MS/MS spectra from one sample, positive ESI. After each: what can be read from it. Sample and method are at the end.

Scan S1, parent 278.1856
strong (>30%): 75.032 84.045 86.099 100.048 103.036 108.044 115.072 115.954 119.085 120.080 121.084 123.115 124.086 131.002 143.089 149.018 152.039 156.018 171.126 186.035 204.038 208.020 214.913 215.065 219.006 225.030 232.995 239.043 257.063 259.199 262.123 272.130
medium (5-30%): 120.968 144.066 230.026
Low-mass fragments fit 124.086 C6H10N3+, 120.080 C8H10N+, 119.085 C9H11+, 108.044 C6H6NO+. Often a marker: 120.080 (phenylalanine immonium); isomers are possible. Formula: undetermined. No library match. It comes off at 180 s.

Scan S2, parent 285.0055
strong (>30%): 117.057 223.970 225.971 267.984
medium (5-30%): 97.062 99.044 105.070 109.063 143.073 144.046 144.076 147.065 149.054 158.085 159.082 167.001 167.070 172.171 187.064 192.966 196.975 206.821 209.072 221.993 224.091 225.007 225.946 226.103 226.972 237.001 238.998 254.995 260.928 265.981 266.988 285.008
Precursor loses CH4S to 237.001. Low-mass fragments fit 99.044 C5H7O2+. Formula: undetermined. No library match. It comes off at 180 s.

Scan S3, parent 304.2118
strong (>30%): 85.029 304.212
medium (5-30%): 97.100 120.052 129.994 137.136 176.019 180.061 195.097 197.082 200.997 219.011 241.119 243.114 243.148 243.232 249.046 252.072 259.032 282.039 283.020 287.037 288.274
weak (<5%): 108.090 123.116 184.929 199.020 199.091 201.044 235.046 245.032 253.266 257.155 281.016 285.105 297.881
The ion is C15H30NO5+. This scan alone may not settle the call. It comes off at 193 s.

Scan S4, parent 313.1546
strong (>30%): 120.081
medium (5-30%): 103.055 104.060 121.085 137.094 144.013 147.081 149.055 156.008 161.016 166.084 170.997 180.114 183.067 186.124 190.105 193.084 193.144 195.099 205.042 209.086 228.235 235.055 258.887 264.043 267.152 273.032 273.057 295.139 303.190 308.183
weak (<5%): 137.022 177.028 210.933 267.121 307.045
[M+H]+ of C18H20N2O3; a weak lead is Phe-Phe, NC(Cc1ccccc1)C(=O)NC(Cc1ccccc1)C(=O)O or something close to it. Class: Carboxylic acids and derivatives. It comes off at 194 s.
Peak formulas, by exact mass: 120.081 C8H10N+ loss of C10H11NO3; 147.081 C10H11O+ loss of C8H10N2O2; 177.028 C8H5N2O3+ loss of C10H16; 183.067 C12H9NO+•
Chance of each structure for C18H20N2O3 [M+H]+: Phe-Phe, NC(Cc1ccccc1)C(=O)NC(Cc1ccccc1)C(=O)O, p=0.56; Cc1ccc(NC(=O)NC(Cc2ccccc2)C(=O)O)cc1C, p=0.05; something else, p=0.39

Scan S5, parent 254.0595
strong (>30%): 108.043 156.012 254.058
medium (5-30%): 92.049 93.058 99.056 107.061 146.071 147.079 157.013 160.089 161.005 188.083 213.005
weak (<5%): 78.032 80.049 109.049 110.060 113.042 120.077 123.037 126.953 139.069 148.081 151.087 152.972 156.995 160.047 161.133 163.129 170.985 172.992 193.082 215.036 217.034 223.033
C10H12N3O3S+; most likely C10H11N3O3S as [M+H]+. No structure assigned. Class: Benzene and substituted derivatives. This scan alone may not settle the call. It comes off at 188 s.
Peak formulas, by exact mass: 80.049 C5H6N+ loss of C5H6N2O3S; 92.049 C6H6N+ loss of C4H6N2O3S; 99.056 C4H7N2O+ loss of C6H5NO2S; 107.061 C6H7N2+ loss of C4H5NO3S; 110.060 C6H8NO+ loss of C4H4N2O2S; 113.042 C6H9S+ loss of C4H3N3O3; 146.071 C8H8N3+ loss of C2H4O3S; 147.079 C8H9N3+•; 151.087 C8H11N2O+ loss of C2HNO2S; 156.012 C6H6NO2S+ loss of C4H6N2O; 156.995 C6H5O3S+ loss of C4H7N3; 161.005 C9H5OS+ loss of CH7N3O2; 170.985 C5H3N2O3S+ loss of C5H9N; 254.058 C10H12N3O3S+ precursor

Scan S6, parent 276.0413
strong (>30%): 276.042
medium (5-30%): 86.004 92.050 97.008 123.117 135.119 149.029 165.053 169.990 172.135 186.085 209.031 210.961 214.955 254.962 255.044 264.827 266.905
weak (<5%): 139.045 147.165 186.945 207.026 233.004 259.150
The ion is C10H11N3NaO3S+. This ion alone may not settle the call. It comes off at 188 s.

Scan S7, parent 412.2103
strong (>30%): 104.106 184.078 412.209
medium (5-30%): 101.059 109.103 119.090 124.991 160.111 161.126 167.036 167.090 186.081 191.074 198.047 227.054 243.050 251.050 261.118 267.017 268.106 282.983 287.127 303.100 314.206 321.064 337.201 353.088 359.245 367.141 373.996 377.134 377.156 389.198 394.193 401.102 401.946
Ion formula probably C17H35NO8P+. This scan alone may not settle the call. It comes off at 184 s.

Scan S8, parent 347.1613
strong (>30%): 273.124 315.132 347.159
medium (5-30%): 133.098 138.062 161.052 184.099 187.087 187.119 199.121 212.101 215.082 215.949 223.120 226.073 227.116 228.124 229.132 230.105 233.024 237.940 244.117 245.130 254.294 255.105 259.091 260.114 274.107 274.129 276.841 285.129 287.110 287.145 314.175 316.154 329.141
Ion formula probably C18H23N2O5+. This scan alone may not settle the call. It comes off at 179 s.
Peak formulas, by exact mass: 184.099 C12H12N2+•; 187.087 C11H11N2O+ loss of C7H12O4; 215.082 C12H11N2O2+ loss of C6H12O3; 223.120 C12H17NO3+•; 226.073 C13H10N2O2+•; 227.116 C14H15N2O+ loss of C4H8O4; 230.105 C13H14N2O2+•; 244.117 C11H18NO5+ loss of C7H5N; 273.124 C15H17N2O3+ loss of C3H6O2; 274.107 C15H16NO4+ loss of C3H7NO; 315.132 C17H19N2O4+ loss of CH4O; 347.159 C18H23N2O5+ precursor

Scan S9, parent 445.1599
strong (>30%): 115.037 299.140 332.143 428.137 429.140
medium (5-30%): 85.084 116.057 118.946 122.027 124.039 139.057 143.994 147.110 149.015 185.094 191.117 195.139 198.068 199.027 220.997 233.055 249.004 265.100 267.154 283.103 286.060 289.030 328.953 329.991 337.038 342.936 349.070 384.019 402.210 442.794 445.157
Low-mass fragments fit 124.039 C6H6NO2+. Formula: undetermined. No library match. It comes off at 185 s.

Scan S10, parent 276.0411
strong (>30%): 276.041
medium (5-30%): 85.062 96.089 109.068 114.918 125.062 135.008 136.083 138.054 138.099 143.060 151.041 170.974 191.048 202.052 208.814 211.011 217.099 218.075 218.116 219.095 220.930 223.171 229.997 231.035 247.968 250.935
The ion is C10H11N3NaO3S+. This ion alone may not settle the call. It comes off at 189 s.

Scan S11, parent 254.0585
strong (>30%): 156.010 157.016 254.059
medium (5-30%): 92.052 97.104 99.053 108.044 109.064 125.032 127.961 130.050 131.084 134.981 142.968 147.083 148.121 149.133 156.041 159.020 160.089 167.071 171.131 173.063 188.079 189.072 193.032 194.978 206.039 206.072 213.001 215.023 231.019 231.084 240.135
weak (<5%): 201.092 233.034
C10H12N3O3S+; most likely C10H11N3O3S as [M+H]+. No structure assigned. It comes off at 185 s.

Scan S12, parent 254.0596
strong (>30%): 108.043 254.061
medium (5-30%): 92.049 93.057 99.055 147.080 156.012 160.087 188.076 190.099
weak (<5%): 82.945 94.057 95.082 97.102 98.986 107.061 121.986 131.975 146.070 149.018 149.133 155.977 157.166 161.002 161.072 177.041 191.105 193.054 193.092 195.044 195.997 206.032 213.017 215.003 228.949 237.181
Low-mass fragments fit 107.061 C6H7N2+, 99.055 C4H7N2O+, 92.049 C6H6N+. Formula: undetermined. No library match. It comes off at 187 s.

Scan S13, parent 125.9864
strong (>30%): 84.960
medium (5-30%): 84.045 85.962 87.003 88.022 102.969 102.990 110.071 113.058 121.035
Reads as inorganic or metal-containing ion. It comes off at 184 s.

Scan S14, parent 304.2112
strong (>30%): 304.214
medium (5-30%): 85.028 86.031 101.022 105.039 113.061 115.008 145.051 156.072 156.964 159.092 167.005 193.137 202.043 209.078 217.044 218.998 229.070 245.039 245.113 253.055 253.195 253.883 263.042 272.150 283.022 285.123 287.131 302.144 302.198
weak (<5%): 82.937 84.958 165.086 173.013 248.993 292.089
Low-mass fragments fit 159.092 C10H11N2+, 85.028 C4H5O2+. Often a marker: 159.092 (tryptophan immonium); isomers are possible. Formula: undetermined. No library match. It comes off at 194 s.

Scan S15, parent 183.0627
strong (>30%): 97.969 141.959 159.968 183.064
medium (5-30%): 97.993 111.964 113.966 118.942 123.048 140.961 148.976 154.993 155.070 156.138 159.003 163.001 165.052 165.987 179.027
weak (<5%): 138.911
Reads as inorganic or metal-containing ion. This scan alone may not settle the call. It comes off at 188 s.

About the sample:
Organism: Homo sapiens
Instrument: maXis 4G
Preparation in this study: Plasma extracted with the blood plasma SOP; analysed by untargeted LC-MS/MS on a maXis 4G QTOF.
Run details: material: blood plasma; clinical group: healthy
Title: Nobel twin study blood plasma
Repository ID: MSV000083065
